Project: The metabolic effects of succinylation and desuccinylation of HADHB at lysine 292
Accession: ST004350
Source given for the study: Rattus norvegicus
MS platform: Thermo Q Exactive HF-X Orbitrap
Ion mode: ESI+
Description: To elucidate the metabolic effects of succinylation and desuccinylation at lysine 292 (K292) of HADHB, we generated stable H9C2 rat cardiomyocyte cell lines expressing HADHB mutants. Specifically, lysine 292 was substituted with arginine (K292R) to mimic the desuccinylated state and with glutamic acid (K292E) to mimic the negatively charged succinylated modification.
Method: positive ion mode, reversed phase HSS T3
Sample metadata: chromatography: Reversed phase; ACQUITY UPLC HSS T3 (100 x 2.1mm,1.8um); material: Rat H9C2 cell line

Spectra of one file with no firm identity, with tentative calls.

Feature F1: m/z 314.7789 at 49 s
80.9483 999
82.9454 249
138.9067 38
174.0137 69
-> Likely inorganic or metal-containing ion.

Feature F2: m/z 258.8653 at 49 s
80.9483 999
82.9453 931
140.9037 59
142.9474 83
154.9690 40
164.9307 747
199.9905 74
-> Likely inorganic or metal-containing ion.

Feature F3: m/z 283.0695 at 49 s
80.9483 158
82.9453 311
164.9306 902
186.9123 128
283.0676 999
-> Likely inorganic or metal-containing ion.

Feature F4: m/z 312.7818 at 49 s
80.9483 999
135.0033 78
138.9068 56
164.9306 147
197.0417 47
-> Likely inorganic or metal-containing ion.

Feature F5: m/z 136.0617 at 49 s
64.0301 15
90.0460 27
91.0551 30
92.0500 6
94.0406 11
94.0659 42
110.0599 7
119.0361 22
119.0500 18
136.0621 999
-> Composition C5H6N5+; not identified further.

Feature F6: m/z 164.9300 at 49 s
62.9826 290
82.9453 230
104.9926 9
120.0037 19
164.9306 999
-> Likely inorganic or metal-containing ion.

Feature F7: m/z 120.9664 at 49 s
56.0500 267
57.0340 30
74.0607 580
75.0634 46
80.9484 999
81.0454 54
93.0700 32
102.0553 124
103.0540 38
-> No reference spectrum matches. No confident formula.

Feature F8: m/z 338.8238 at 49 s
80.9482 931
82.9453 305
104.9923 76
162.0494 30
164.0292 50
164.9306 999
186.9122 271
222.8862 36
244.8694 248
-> Likely inorganic or metal-containing ion.

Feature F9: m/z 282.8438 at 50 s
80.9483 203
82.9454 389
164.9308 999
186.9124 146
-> Likely inorganic or metal-containing ion.

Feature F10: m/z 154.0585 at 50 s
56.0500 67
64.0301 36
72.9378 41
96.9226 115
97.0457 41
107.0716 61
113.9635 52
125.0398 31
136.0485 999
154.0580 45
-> Likely formula C4H9N3O2 ([M+Na]+, ion C4H9N3NaO2+). Likely class: Carboxylic acids and derivatives. A better scan would help confirm this.
Structure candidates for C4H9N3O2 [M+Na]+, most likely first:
  Creatine, CN(CC(=O)O)C(=N)N: 0.19
  2-carbamimidamidopropanoic acid, CC(NC(=N)N)C(=O)O: 0.08
  not listed: 0.73
Fragment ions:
  56.0500 = C3H6N+ (CH3N2NaO2 lost)
  136.0485 = C4H7N3NaO+ (H2O lost)
  154.0580 = C4H9N3NaO2+ (precursor)

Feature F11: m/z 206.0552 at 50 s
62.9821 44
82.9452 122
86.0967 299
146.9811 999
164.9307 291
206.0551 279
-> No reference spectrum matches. No confident formula. Losses from the precursor: C3H9N to 146.9811.

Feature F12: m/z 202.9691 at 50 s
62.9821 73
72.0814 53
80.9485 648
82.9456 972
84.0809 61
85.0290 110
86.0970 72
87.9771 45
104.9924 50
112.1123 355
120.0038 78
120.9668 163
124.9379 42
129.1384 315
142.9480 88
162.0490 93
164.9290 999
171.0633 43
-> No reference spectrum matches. No confident formula.

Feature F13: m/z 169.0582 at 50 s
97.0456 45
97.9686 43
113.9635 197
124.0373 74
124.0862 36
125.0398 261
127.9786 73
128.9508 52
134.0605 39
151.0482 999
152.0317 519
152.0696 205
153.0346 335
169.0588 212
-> Likely Glutamine, NC(=O)CCC(N)C(=O)O (C5H10N2O3, [M+Na]+). Likely class: Carboxylic acids and derivatives. A better scan would help confirm this.
Structure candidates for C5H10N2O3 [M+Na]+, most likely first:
  Glutamine, NC(=O)CCC(N)C(=O)O: 0.87
  not listed: 0.13
Fragment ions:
  124.0373 = C4H7NNaO2+ (CH3NO lost)
  151.0482 = C5H8N2NaO2+ (H2O lost)
  152.0317 = C5H7NNaO3+ (NH3 lost)
  169.0588 = C5H10N2NaO3+ (precursor)

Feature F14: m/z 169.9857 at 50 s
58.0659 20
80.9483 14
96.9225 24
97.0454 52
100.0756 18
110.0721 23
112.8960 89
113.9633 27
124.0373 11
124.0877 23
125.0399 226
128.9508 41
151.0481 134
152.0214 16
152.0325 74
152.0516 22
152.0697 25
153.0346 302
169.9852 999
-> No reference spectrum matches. No confident formula.

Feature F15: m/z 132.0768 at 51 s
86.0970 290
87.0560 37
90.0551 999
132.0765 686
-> Likely Creatine, CN(CC(=O)O)C(=N)N (C4H9N3O2, [M+H]+). Likely class: Carboxylic acids and derivatives.
Structure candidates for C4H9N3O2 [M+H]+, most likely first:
  Creatine, CN(CC(=O)O)C(=N)N: 0.89
  not listed: 0.11
Fragment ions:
  90.0551 = C3H8NO2+ (CH2N2 lost)
  132.0765 = C4H10N3O2+ (precursor)
